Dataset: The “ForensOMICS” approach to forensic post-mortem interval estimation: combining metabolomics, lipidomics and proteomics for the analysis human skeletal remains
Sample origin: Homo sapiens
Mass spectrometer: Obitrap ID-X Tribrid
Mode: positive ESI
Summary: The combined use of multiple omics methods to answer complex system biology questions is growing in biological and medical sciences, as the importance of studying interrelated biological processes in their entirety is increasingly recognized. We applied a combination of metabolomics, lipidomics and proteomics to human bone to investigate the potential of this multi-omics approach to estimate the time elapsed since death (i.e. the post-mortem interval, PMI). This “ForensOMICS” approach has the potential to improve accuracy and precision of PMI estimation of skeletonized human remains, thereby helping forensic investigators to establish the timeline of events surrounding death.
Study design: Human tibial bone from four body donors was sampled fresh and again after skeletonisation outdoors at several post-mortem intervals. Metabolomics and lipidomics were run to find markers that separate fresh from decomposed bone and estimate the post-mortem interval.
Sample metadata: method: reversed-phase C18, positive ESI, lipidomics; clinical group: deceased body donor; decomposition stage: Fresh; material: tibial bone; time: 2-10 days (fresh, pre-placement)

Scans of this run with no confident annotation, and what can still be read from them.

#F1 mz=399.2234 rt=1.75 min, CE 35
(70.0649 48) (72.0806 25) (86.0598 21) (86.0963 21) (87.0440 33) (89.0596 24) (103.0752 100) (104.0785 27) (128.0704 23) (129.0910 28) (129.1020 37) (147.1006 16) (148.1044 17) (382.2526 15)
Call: Best ion formula, uncertain: C18H31N4O6+. The call may need more than this one scan. Confidence 0.69. The spectrum may be mixed.
Peaks:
  70.0649 C4H8N+
  72.0806 C4H10N+
  86.0598 C4H8NO+
  86.0963 C5H12N+
  87.0440 C4H7O2+
  89.0596 C4H9O2+
  103.0752 C5H11O2+
  128.0704 C6H10NO2+
  129.0910 C7H13O2+
  129.1020 C6H13N2O+
  147.1006 C7H15O3+

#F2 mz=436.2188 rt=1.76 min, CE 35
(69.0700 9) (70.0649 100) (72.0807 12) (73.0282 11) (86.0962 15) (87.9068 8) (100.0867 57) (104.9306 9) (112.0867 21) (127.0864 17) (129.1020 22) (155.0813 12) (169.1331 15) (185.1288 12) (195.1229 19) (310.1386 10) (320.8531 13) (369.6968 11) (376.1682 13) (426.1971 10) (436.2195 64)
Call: Low-mass fragments fit 169.1331 C9H17N2O+, 155.0813 C7H11N2O2+, 129.1020 C6H13N2O+, 127.0864 C6H11N2O+, 112.0867 C5H10N3+, 100.0867 C4H10N3+, 86.0962 C5H12N+, 73.0282 C3H5O2+, 72.0807 C4H10N+, 70.0649 C4H8N+, 69.0700 C5H9+. The spectrum may be mixed.

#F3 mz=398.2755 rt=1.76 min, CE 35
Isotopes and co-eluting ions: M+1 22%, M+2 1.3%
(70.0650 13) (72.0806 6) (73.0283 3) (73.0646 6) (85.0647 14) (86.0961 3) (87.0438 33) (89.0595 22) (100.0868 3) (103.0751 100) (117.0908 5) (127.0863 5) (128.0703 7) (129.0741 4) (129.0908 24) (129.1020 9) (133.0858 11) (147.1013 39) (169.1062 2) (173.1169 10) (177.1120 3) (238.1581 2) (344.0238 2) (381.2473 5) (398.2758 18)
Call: [M+NH4]+ of C18H36O8; best candidate, uncertain: C=CCOCCOCCOCCOCCOCCOCCOCCOC. Likely class: Organooxygen compounds. Confidence 0.67.
Peaks:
  73.0646 C4H9O+
  85.0647 C5H9O+
  87.0438 C4H7O2+
  89.0595 C4H9O2+
  103.0751 C5H11O2+
  117.0908 C6H13O2+
  129.0908 C7H13O2+
  133.0858 C6H13O3+
  147.1013 C7H15O3+
  173.1169 C9H17O3+
  381.2473 C18H37O8+ (NH3 lost)
  398.2758 C18H40NO8+ precursor
Structure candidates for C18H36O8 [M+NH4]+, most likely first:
  C=CCOCCOCCOCCOCCOCCOCCOCCOC (67%)
  something else (33%)

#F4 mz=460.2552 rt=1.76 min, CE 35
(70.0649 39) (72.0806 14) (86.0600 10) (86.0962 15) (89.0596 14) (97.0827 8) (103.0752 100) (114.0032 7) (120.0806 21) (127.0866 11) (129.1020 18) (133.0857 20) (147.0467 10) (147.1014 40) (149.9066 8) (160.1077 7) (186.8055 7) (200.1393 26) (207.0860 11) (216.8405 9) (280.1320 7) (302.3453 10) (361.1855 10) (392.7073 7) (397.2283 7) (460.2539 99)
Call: Low-mass fragments fit 160.1077 C6H14N3O2+, 147.1014 C7H15O3+, 133.0857 C6H13O3+, 129.1020 C6H13N2O+, 127.0866 C6H11N2O+, 120.0806 C8H10N+, 103.0752 C5H11O2+, 89.0596 C4H9O2+, 86.0962 C5H12N+, 86.0600 C4H8NO+, 72.0806 C4H10N+, 70.0649 C4H8N+. Ranked ion formulas (unconfirmed): C23H34N5O5+ 0.16.

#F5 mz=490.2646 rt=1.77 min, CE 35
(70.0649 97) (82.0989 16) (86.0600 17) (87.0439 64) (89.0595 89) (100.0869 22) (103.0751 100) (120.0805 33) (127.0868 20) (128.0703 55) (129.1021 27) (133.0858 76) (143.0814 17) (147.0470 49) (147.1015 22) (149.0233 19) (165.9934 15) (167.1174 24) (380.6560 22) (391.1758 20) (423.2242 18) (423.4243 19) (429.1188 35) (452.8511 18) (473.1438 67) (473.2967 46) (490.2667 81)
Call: Best ion formula, uncertain: C24H36N5O6+. This scan alone may not settle the call. Confidence 0.66.
Peaks:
  70.0649 C4H8N+
  86.0600 C4H8NO+
  87.0439 C4H7O2+
  100.0869 C4H10N3+
  103.0751 C5H11O2+
  120.0805 C8H10N+
  127.0868 C6H11N2O+
  128.0703 C6H10NO2+
  129.1021 C6H13N2O+
  143.0814 C6H11N2O2+
  147.1015 C7H15O3+
  149.0233 C8H5O3+
  167.1174 C9H15N2O+
  391.1758 C22H23N4O3+ (C2H13NO3 lost)
  423.2242 C20H31N4O6+ (C4H5N lost)
  490.2667 C24H36N5O6+ precursor

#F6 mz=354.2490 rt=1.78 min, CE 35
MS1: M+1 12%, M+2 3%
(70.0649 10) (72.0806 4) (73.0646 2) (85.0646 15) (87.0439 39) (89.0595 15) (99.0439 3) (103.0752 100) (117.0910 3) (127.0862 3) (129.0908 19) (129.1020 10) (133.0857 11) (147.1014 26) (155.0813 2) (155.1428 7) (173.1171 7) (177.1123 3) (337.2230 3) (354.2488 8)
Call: C16H36NO7+; most likely C16H32O7 as [M+NH4]+. No structure assigned. This scan alone may not settle the call. Confidence 0.82.
Peaks:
  85.0646 C5H9O+
  87.0439 C4H7O2+
  89.0595 C4H9O2+
  103.0752 C5H11O2+
  129.0908 C7H13O2+
  133.0857 C6H13O3+
  147.1014 C7H15O3+
  155.1428 C10H19O+
  173.1171 C9H17O3+
  354.2488 C16H36NO7+ precursor

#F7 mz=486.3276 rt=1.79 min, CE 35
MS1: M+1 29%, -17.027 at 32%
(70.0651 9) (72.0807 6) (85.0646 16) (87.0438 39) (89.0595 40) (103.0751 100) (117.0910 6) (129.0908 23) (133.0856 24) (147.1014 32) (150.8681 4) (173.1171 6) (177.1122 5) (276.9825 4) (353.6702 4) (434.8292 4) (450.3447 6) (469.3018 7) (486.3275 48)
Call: [M+NH4]+ of C22H44O10; best candidate, uncertain: C=CCOCCOCCOCCOCCOCCOCCOCCOCCOCCOC. Confidence 0.60.
Peaks:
  85.0646 C5H9O+
  87.0438 C4H7O2+
  89.0595 C4H9O2+
  103.0751 C5H11O2+
  117.0910 C6H13O2+
  129.0908 C7H13O2+
  133.0856 C6H13O3+
  147.1014 C7H15O3+
  173.1171 C9H17O3+
  177.1122 C8H17O4+
  486.3275 C22H48NO10+ precursor
Structure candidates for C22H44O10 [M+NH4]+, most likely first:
  C=CCOCCOCCOCCOCCOCCOCCOCCOCCOCCOC (60%)
  something else (40%)

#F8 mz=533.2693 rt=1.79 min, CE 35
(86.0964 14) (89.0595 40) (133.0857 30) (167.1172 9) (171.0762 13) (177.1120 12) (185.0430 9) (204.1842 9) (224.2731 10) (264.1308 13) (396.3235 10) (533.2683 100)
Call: Low-mass fragments fit 171.0762 C7H11N2O3+, 133.0857 C6H13O3+, 89.0595 C4H9O2+, 86.0964 C5H12N+.

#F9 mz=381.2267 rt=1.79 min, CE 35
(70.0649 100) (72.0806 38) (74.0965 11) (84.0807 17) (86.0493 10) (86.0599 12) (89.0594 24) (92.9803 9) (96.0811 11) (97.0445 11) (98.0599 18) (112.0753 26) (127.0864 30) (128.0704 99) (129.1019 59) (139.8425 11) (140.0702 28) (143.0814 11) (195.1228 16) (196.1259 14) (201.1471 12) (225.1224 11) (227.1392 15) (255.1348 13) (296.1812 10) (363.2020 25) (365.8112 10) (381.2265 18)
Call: Low-mass fragments fit 143.0814 C6H11N2O2+, 140.0702 C7H10NO2+, 129.1019 C6H13N2O+, 128.0704 C6H10NO2+, 127.0864 C6H11N2O+, 112.0753 C6H10NO+, 98.0599 C5H8NO+, 96.0811 C6H10N+, 89.0594 C4H9O2+, 86.0599 C4H8NO+, 84.0807 C5H10N+, 74.0965 C4H12N+, 72.0806 C4H10N+, 70.0649 C4H8N+.

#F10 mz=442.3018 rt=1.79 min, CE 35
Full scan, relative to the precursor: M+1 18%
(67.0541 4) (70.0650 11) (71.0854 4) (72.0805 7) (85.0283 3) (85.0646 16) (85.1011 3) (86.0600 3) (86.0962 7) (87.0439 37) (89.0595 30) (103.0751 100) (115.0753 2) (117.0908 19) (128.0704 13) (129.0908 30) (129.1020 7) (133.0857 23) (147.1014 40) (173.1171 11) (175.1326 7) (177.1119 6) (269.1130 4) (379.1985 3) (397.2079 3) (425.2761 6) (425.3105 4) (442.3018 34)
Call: C20H44NO9+; most likely C20H40O9 as [M+NH4]+. No structure assigned. Confidence 0.88.
Peaks:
  71.0854 C5H11+
  85.0646 C5H9O+
  87.0439 C4H7O2+
  89.0595 C4H9O2+
  103.0751 C5H11O2+
  117.0908 C6H13O2+
  129.0908 C7H13O2+
  133.0857 C6H13O3+
  147.1014 C7H15O3+
  173.1171 C9H17O3+
  175.1326 C9H19O3+
  177.1119 C8H17O4+
  442.3018 C20H44NO9+ precursor
Structure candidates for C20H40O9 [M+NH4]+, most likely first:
  C=CCOCCOCCOCCOCCOCCOCCOCCOCCOC (44%)
  COCCOCCOCCOCCOCCOCCOCCC(=O)OC(C)(C)C (4%)
  C=C(C)OCCOCCOCCOCCOCCOCCOCCOCCOC (in silico) (3%)
  something else (49%)

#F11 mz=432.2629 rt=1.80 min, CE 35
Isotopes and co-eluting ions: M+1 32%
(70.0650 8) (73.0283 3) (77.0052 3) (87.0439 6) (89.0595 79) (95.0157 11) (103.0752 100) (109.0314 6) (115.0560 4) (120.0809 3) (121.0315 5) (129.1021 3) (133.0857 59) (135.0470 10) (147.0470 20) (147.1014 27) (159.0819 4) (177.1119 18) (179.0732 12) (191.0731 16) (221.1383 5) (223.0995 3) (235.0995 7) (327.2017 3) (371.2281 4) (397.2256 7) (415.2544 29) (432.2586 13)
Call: Low-mass fragments fit 147.1014 C7H15O3+, 133.0857 C6H13O3+, 103.0752 C5H11O2+, 89.0595 C4H9O2+, 87.0439 C4H7O2+, 70.0650 C4H8N+.

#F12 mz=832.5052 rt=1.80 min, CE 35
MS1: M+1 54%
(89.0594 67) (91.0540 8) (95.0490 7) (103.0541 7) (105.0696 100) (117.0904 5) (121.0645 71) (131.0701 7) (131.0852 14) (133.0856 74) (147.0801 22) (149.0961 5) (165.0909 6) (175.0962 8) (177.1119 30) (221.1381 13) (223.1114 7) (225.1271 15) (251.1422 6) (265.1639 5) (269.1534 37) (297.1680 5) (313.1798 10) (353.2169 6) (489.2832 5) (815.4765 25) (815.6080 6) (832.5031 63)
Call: C42H74NO15+; most likely C42H70O15 as [M+NH4]+. No structure assigned. Confidence 0.82.
Peaks:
  89.0594 C4H9O2+
  91.0540 C7H7+
  95.0490 C6H7O+
  103.0541 C8H7+
  105.0696 C8H9+
  117.0904 C6H13O2+
  121.0645 C8H9O+
  131.0701 C6H11O3+
  131.0852 C10H11+
  133.0856 C6H13O3+
  147.0801 C10H11O+
  149.0961 C10H13O+
  165.0909 C10H13O2+
  175.0962 C8H15O4+
  177.1119 C8H17O4+
  221.1381 C10H21O5+
  223.1114 C16H15O+
  225.1271 C16H17O+
  251.1422 C18H19O+
  265.1639 C12H25O6+
  269.1534 C18H21O2+
  297.1680 C16H25O5+
  313.1798 C20H25O3+
  353.2169 C16H33O8+
  815.4765 C42H71O15+ (NH3 lost)
  832.5031 C42H74NO15+ precursor

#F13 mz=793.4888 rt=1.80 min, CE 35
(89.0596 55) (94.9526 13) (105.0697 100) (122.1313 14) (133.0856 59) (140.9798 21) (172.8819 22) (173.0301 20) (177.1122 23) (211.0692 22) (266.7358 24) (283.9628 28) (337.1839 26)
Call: Low-mass fragments fit 133.0856 C6H13O3+, 105.0697 C8H9+, 89.0596 C4H9O2+. The spectrum may be mixed.

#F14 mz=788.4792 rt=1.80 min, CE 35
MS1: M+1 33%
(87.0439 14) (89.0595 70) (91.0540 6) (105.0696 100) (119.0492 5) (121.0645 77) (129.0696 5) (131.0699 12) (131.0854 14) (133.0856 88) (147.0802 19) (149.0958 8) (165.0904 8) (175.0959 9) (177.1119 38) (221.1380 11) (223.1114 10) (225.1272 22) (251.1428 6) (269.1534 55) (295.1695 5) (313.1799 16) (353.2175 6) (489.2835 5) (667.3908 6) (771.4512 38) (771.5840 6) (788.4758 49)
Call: C40H70NO14+; most likely C40H66O14 as [M+NH4]+. No structure assigned. Confidence 0.78.
Peaks:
  87.0439 C4H7O2+
  89.0595 C4H9O2+
  91.0540 C7H7+
  105.0696 C8H9+
  119.0492 C8H7O+
  121.0645 C8H9O+
  129.0696 C10H9+
  131.0699 C6H11O3+
  131.0854 C10H11+
  133.0856 C6H13O3+
  147.0802 C10H11O+
  149.0958 C10H13O+
  165.0904 C10H13O2+
  175.0959 C8H15O4+
  177.1119 C8H17O4+
  221.1380 C10H21O5+
  223.1114 C16H15O+
  225.1272 C16H17O+
  251.1428 C18H19O+
  269.1534 C18H21O2+
  295.1695 C20H23O2+
  313.1799 C20H25O3+
  353.2175 C16H33O8+
  771.4512 C40H67O14+ (NH3 lost)
  788.4758 C40H70NO14+ precursor

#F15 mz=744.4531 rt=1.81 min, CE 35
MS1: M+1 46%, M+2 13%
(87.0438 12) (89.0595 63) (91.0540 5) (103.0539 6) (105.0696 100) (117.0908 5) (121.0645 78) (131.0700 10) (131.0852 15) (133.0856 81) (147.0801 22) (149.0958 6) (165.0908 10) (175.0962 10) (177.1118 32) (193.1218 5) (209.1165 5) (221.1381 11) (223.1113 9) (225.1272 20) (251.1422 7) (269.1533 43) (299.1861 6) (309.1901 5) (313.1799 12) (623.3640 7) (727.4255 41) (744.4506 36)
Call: C38H66NO13+; most likely C38H62O13 as [M+NH4]+. No structure assigned. Confidence 0.89.
Peaks:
  87.0438 C4H7O2+
  89.0595 C4H9O2+
  91.0540 C7H7+
  103.0539 C8H7+
  105.0696 C8H9+
  117.0908 C6H13O2+
  121.0645 C8H9O+
  131.0700 C6H11O3+
  131.0852 C10H11+
  133.0856 C6H13O3+
  147.0801 C10H11O+
  149.0958 C10H13O+
  165.0908 C10H13O2+
  175.0962 C8H15O4+
  177.1118 C8H17O4+
  193.1218 C12H17O2+
  209.1165 C12H17O3+
  221.1381 C10H21O5+
  223.1113 C16H15O+
  225.1272 C16H17O+
  251.1422 C18H19O+
  269.1533 C18H21O2+
  309.1901 C14H29O7+
  313.1799 C20H25O3+
  623.3640 C30H55O13+
  727.4255 C38H63O13+ (NH3 lost)
  744.4506 C38H66NO13+ precursor

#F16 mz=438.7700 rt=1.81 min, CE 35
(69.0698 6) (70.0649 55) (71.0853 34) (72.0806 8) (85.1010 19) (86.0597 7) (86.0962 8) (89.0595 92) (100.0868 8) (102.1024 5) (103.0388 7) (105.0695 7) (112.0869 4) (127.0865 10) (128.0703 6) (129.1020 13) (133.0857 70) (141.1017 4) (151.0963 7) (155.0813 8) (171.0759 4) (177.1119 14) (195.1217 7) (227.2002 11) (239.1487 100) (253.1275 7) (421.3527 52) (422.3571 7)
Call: Low-mass fragments fit 155.0813 C7H11N2O2+, 151.0963 C6H15O4+, 133.0857 C6H13O3+, 129.1020 C6H13N2O+, 128.0703 C6H10NO2+, 127.0865 C6H11N2O+, 105.0695 C8H9+, 103.0388 C4H7O3+, 102.1024 C4H12N3+, 100.0868 C4H10N3+, 89.0595 C4H9O2+, 86.0962 C5H12N+, 86.0597 C4H8NO+, 85.1010 C6H13+, 72.0806 C4H10N+, 71.0853 C5H11+, 70.0649 C4H8N+, 69.0698 C5H9+.

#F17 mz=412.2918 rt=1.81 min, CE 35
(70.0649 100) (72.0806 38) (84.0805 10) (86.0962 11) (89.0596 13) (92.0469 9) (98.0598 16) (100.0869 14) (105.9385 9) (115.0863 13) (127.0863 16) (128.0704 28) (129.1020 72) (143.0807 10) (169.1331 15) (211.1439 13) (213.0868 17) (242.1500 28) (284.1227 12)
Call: Ranked ion formulas (unconfirmed): C20H38N5O4+ 0.60. The first would be C20H37N5O4 as [M+H]+. Assuming C20H38N5O4+: fragments: 242.1500 C11H20N3O3+, 213.0868 C9H13N2O4+, 211.1439 C11H19N2O2+, 169.1331 C9H17N2O+, 143.0807 C6H11N2O2+, 129.1020 C6H13N2O+, 128.0704 C6H10NO2+, 127.0863 C6H11N2O+, 115.0863 C5H11N2O+, 100.0869 C4H10N3+, 98.0598 C5H8NO+, 86.0962 C5H12N+, 84.0805 C5H10N+, 72.0806 C4H10N+, 70.0649 C4H8N+. The spectrum may be mixed.

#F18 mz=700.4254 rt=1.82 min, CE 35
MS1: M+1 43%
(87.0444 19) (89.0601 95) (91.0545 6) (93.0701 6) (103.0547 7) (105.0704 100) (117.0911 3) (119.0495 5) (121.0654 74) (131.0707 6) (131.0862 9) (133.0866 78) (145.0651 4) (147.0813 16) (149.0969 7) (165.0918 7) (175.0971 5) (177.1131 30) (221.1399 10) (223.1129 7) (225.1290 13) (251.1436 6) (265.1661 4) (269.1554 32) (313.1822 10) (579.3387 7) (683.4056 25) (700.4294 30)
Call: Low-mass fragments fit 93.0701 C7H9+, 91.0545 C7H7+, 89.0601 C4H9O2+, 87.0444 C4H7O2+.

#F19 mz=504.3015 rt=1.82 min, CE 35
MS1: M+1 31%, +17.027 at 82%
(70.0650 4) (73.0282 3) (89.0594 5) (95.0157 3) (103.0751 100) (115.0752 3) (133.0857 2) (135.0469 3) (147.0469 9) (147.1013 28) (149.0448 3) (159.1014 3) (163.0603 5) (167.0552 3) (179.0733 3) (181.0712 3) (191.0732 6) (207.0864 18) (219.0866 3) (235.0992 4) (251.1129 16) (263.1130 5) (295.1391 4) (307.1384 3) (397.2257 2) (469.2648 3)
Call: Low-mass fragments fit 147.1013 C7H15O3+, 103.0751 C5H11O2+.
